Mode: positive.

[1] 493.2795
#1 98.0963/6 "C6H12N+"
#2 119.0494/8 "C8H7O+"
#3 155.1163/30
#4 214.1903/7 "C11H24N3O+"
#5 229.2016/18 "C11H25N4O+"
#6 251.0706/26 "C16H11O3+"
#7 252.0727/7
#8 265.0850/96 "C17H13O3+"
#9 266.0894/18
#10 322.1418/10 "C18H18N4O2+•"
#11 419.1954/7 "C25H27N2O4+ (loss of C3H10N2)"
#12 450.2362/9
#13 464.2523/16 "C27H34N3O4+ (loss of CH3N)"
#14 493.2795/100 "precursor"
Interpretation: [M+H]+ of C28H36N4O4; a weak lead is O=C1C2c3cc(ccc3OC2c2ccc(O)cc2)C2CC(O)=NCCCN1CCCCNCCCN2 or something close to it. (p = 0.51). RT = 3.1 min.
Candidates for C28H36N4O4 [M+H]+, with the chance of each: O=C1C2c3cc(ccc3OC2c2ccc(O)cc2)C2CC(O)=NCCCN1CCCCNCCCN2 (35%) | O=C1CC2NCCCNCCCCN(CCCN1)C(=O)C=Cc1ccc(O)c(c1)Oc1ccc2cc1 (12%) | O=C1CC2NCCCNCCCCN(CCCN1)C(=O)C1c3c(cccc32)OC1c1ccc(O)cc1 (11%) | O=C1CC2NCCCCNCCCN(CCCN1)C(=O)C1c3cc2ccc3OC1c1ccc(O)cc1 (6%) | something else (36%)

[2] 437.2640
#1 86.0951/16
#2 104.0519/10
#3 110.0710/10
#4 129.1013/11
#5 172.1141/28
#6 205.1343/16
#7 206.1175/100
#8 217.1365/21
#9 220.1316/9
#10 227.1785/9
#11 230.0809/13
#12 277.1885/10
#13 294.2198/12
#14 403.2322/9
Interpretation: Fragments with one fitting formula: 110.0710 C5H8N3+. RT = 3.2 min

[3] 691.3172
#1 86.0962/12 "C5H12N+"
#2 120.0803/33 "C8H10N+"
#3 147.0906/13 "C9H11N2+"
#4 175.0861/29 "C10H11N2O+"
#5 219.1333/20 "C9H19N2O4+"
#6 222.0754/14 "C11H12NO4+"
#7 242.1488/28 "C11H20N3O3+"
#8 264.0992/17
#9 283.1427/27 "C17H19N2O2+"
#10 292.0987/20 "C6H18N3O10+"
#11 309.1227/100 "C18H17N2O3+"
#12 310.1275/24
#13 371.1927/15 "C16H27N4O6+"
#14 527.2503/14
Interpretation: Tentative composition C33H47N4O12+. A better scan would help confirm this. (p = 0.68). RT = 3.3 min

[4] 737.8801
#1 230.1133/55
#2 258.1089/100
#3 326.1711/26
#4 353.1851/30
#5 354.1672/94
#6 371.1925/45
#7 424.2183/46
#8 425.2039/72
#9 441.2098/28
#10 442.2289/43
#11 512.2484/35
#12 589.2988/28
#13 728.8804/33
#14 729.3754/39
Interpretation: Unknown. RT = 3.3 min

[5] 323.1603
#1 86.0954/3
#2 96.0834/4
#3 124.0754/18 "C7H10NO+"
#4 136.0758/44 "C8H10NO+"
#5 137.0787/5
#6 155.0763/4
#7 164.0703/100 "C9H10NO2+"
#8 165.0728/11
#9 175.1226/3
#10 181.0955/3
#11 182.0803/18 "C9H12NO3+"
#12 265.1058/4
Interpretation: Tentative composition C16H23N2O5+. (p = 0.51). RT = 3.3 min

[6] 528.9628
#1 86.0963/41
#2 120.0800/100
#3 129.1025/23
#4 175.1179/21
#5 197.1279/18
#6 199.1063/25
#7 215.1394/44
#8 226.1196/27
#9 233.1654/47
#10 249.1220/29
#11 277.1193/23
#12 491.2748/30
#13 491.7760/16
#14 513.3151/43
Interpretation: Fragments with one fitting formula: 129.1025 C6H13N2O+, 120.0800 C8H10N+, 86.0963 C5H12N+. RT = 3.4 min

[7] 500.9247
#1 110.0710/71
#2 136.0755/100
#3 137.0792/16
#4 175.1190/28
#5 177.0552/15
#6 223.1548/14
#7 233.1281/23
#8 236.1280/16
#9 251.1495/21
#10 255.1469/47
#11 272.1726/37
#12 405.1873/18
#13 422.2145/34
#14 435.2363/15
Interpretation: Fragments with one fitting formula: 136.0755 C8H10NO+, 110.0710 C5H8N3+. RT = 3.4 min

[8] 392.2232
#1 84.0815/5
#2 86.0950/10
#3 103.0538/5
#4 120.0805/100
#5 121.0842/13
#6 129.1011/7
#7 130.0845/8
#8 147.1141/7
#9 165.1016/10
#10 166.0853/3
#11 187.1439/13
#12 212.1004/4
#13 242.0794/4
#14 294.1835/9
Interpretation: Fragments with one fitting formula: 165.1016 C9H13N2O+, 120.0805 C8H10N+, 103.0538 C8H7+. RT = 3.4 min

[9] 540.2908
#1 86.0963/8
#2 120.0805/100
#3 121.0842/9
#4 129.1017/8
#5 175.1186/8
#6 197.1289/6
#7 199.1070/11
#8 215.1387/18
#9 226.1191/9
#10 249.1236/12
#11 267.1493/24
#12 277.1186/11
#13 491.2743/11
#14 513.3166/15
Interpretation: Fragments with one fitting formula: 129.1017 C6H13N2O+, 120.0805 C8H10N+, 86.0963 C5H12N+. RT = 3.4 min

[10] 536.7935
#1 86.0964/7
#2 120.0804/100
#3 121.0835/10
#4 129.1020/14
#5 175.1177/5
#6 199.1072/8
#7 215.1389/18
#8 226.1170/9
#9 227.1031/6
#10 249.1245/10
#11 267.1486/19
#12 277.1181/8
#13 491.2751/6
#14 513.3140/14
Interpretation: Fragments with one fitting formula: 129.1020 C6H13N2O+, 120.0804 C8H10N+, 86.0964 C5H12N+. RT = 3.4 min

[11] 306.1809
#1 84.0800/20 "C5H10N+"
#2 86.0965/17 "C5H12N+"
#3 120.0809/52 "C8H10N+"
#4 121.0826/9
#5 129.1027/100 "C6H13N2O+"
#6 130.1037/8
#7 136.0751/18 "C8H10NO+"
#8 138.0904/12 "C8H12NO+"
#9 139.0911/8
#10 141.0993/6
#11 164.0697/33 "C9H10NO2+"
#12 166.0838/10
#13 186.1237/13 "C8H16N3O2+"
#14 271.1493/6
Interpretation: Tentative composition C16H24N3O3+. Another ion of the same compound would help confirm this. (p = 0.84). RT = 3.4 min

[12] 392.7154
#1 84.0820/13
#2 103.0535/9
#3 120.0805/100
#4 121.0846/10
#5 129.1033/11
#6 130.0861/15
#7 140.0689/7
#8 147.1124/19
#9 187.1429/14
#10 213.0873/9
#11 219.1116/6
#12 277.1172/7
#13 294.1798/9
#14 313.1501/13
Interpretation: Fragments with one fitting formula: 147.1124 C6H15N2O2+, 130.0861 C6H12NO2+, 120.0805 C8H10N+, 103.0535 C8H7+. RT = 3.5 min

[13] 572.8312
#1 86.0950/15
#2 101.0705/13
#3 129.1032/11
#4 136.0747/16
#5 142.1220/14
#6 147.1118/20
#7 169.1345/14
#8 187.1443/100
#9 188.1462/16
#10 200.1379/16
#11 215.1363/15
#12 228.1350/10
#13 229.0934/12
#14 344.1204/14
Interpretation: Fragments with one fitting formula: 142.1220 C8H16NO+, 101.0705 C4H9N2O+. RT = 3.5 min

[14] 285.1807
#1 84.0442/12 "C4H6NO+"
#2 86.0983/5
#3 98.0961/30 "C6H12N+"
#4 103.0538/5 "C8H7+"
#5 120.0819/5
#6 126.0911/100 "C7H12NO+"
#7 127.0951/8
#8 136.0863/5
#9 140.1040/7
#10 158.1137/7
#11 198.1186/5
#12 252.1583/7
Interpretation: C14H25N2O4+; most likely C14H24N2O4 as [M+H]+. No structure assigned. Class: Carboxylic acids and derivatives. (p = 0.79). RT = 3.5 min

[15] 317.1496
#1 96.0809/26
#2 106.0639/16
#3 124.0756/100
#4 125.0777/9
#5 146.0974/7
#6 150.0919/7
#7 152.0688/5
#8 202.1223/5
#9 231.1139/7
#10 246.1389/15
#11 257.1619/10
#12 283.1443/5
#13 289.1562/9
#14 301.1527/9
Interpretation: Fragments with one fitting formula: 124.0756 C7H10NO+, 96.0809 C6H10N+. RT = 3.6 min

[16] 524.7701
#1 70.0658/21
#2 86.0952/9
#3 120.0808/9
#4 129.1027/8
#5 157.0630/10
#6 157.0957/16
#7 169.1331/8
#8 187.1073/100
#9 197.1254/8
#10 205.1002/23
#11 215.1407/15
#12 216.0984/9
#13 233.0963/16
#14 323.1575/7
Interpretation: Fragments with one fitting formula: 169.1331 C9H17N2O+, 120.0808 C8H10N+. RT = 3.6 min

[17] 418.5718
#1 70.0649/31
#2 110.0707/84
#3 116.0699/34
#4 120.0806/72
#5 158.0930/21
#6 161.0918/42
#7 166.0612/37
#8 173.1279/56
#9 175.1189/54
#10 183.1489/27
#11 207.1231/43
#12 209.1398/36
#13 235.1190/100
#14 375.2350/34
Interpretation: Fragments with one fitting formula: 173.1279 C8H17N2O2+, 161.0918 C6H13N2O3+, 120.0806 C8H10N+, 116.0699 C5H10NO2+, 110.0707 C5H8N3+, 70.0649 C4H8N+. RT = 3.6 min

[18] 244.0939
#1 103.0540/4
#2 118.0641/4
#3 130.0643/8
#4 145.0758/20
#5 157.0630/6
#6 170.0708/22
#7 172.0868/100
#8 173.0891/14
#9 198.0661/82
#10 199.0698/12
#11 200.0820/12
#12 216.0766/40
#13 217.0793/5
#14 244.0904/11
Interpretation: Fragments with one fitting formula: 172.0868 C10H10N3+, 170.0708 C10H8N3+, 130.0643 C9H8N+. RT = 3.6 min

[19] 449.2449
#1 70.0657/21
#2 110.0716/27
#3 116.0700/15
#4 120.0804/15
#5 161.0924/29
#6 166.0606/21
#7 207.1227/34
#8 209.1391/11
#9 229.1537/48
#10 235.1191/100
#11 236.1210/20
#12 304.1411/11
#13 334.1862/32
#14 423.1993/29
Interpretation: Likely magnesium adduct ion: MgC17H37N4O8+. (p = 0.81). RT = 3.7 min

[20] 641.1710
#1 86.0961/8
#2 157.1342/5
#3 167.0695/23 "C9H11O3+"
#4 181.0494/100 "C9H9O4+"
#5 182.0529/14
#6 185.1284/15
#7 209.0801/27 "C11H13O4+"
#8 210.0843/5
#9 228.1353/5
#10 242.1500/15
#11 298.2123/13
#12 327.2005/6
#13 426.2708/8
#14 525.3417/8
Interpretation: Tentative composition C28H33O17+. (p = 0.67). RT = 3.7 min

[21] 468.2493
#1 159.0881/3
#2 166.0862/4
#3 180.1017/4 "C10H14NO2+"
#4 213.1591/5 "C11H21N2O2+"
#5 225.1357/3
#6 270.1325/3
#7 271.1425/4
#8 285.1613/18
#9 286.1631/3
#10 343.1680/17 "C24H23O2+"
#11 344.1729/100 "C19H24N2O4+•"
#12 345.1779/17
#13 346.1747/4
#14 468.2485/7 "precursor"
Interpretation: Tentative composition C26H34N3O5+. Possibly formed in the source. (p = 0.87). RT = 3.9 min

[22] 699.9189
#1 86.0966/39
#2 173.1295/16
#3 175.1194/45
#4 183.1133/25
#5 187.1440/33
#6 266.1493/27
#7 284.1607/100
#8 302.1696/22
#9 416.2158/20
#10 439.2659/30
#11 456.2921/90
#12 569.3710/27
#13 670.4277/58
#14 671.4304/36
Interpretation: Fragments with one fitting formula: 86.0966 C5H12N+. RT = 3.9 min

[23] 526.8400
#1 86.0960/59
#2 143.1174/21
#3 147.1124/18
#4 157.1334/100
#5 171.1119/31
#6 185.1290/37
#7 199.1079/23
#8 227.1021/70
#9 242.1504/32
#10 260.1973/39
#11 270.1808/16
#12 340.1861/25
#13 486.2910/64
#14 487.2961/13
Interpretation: Fragments with one fitting formula: 157.1334 C8H17N2O+, 147.1124 C6H15N2O2+, 143.1174 C7H15N2O+, 86.0960 C5H12N+. RT = 4.0 min

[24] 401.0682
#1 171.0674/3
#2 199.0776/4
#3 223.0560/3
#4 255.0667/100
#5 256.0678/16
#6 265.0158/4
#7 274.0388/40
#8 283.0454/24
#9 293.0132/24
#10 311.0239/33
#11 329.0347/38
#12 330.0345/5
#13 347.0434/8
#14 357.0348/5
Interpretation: Reads as siloxane background ion. A better scan would help confirm this. (p = 0.93). RT = 4.0 min

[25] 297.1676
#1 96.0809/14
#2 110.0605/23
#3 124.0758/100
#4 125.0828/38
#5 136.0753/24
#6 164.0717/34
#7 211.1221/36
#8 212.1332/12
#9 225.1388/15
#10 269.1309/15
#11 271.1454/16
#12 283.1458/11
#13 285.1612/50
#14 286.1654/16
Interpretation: Fragments with one fitting formula: 136.0753 C8H10NO+, 124.0758 C7H10NO+, 96.0809 C6H10N+. RT = 4.2 min

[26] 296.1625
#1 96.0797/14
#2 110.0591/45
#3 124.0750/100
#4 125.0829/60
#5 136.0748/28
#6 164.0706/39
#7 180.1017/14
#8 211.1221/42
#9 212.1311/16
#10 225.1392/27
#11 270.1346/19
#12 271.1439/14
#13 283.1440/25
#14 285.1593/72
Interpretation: No confident match or formula. RT = 4.2 min

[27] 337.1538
#1 138.0916/3 "C8H12NO+"
#2 164.0726/5
#3 242.0681/5 "C13H10N2O3+•"
#4 269.0945/3
#5 293.0921/18 "C17H13N2O3+ (loss of C3H8)"
#6 294.0988/8 "C17H14N2O3+•"
#7 295.1051/4
#8 307.1060/8
#9 308.1170/6
#10 309.1224/14 "C18H17N2O3+ (loss of C2H4)"
#11 321.1211/10
#12 322.1313/38 "C19H18N2O3+•"
#13 323.1339/9
#14 337.1536/100 "precursor"
Interpretation: C20H21N2O3+; most likely C20H20N2O3 as [M+H]+. No structure assigned. (p = 0.77). RT = 4.3 min

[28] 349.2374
#1 145.1014/20 "C11H13+"
#2 147.1162/20 "C11H15+"
#3 149.1319/20 "C11H17+"
#4 157.1025/17
#5 161.0955/42 "C11H13O+"
#6 175.1109/30 "C12H15O+"
#7 253.1959/85
#8 254.2004/27
#9 271.2057/100 "C19H27O+ (loss of C2H6O3)"
#10 272.2091/18
#11 283.2042/21 "C20H27O+ (loss of CH6O3)"
#12 295.2056/42 "C21H27O+ (loss of 3 H2O)"
#13 313.2171/44
#14 331.2275/96
Interpretation: Tentatively Alfadolone, CC12CC(=O)C3C(CCC4CC(O)CCC43C)C1CCC2C(=O)CO (C21H32O4, [M+H]+). Class: Steroids and steroid derivatives. (p = 0.52). RT = 4.4 min.
Candidates for C21H32O4 [M+H]+, with the chance of each: Alfadolone, CC12CC(=O)C3C(CCC4CC(O)CCC43C)C1CCC2C(=O)CO (52%) | CC(=O)C1(O)CCC2C3CCC4CC(O)CCC4(C)C3C(=O)CC21C (19%) | CC12CCC3C(CCC4=CC(=O)CC(O)C43C)C1CCC2C(O)CO (5%) | CC(=O)C1CCC2C3CCC4CC(O)C(O)CC4(C)C3C(=O)CC12C (3%) | something else (21%)

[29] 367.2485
#1 147.1162/29 "C11H15+"
#2 149.1317/31 "C11H17+"
#3 159.1173/22 "C12H15+"
#4 161.0968/68 "C11H13O+"
#5 171.1168/25 "C13H15+"
#6 175.1115/31 "C12H15O+"
#7 187.1109/31 "C13H15O+"
#8 189.1265/22 "C13H17O+"
#9 253.1948/100 "C19H25+"
#10 271.2057/92 "C19H27O+ (loss of C2H8O4)"
#11 283.2062/21 "C20H27O+ (loss of CH8O4)"
#12 295.2058/26 "C21H27O+ (loss of H8O4)"
#13 313.2161/29 "C21H29O2+ (loss of 3 H2O)"
#14 331.2261/57 "C21H31O3+ (loss of 2 H2O)"
Interpretation: Tentatively Cortolone, CC12CCC(O)CC1CCC1C2C(=O)CC2(C)C1CCC2(O)C(O)CO (C21H34O5, [M+H]+). Class: Steroids and steroid derivatives. (p = 0.55). RT = 4.4 min.
Candidates for C21H34O5 [M+H]+, with the chance of each: Cortolone, CC12CCC(O)CC1CCC1C2C(=O)CC2(C)C1CCC2(O)C(O)CO (55%) | something else (45%)

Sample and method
Source: Acinonyx jubatus
MS platform: maXis
This injection: health: healthy; method: C18 positive ESI maXis; time: DAY 24; material: feces
Title: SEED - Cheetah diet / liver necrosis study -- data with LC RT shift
